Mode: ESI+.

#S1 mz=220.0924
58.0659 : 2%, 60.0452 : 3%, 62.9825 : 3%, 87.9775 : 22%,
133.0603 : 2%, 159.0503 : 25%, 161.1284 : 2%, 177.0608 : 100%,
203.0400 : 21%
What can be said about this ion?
Best ion formula, uncertain: C7H14N3O5+. This spectrum alone may not be enough to confirm it. Much of the strong signal is not assigned to this ion. RT 1.7 min.

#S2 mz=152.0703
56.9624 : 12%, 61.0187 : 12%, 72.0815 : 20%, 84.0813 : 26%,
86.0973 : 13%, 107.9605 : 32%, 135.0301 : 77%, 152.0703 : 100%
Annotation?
Likely formula C8H9NO2 ([M+H]+, ion C8H10NO2+). RT 1.9 min.

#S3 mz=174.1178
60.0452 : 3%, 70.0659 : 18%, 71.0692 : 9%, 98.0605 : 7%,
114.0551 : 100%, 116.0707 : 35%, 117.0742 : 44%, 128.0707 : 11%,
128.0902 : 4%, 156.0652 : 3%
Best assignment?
No annotation. RT 2.0 min.

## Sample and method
MS platform: Q Exactive
Sample: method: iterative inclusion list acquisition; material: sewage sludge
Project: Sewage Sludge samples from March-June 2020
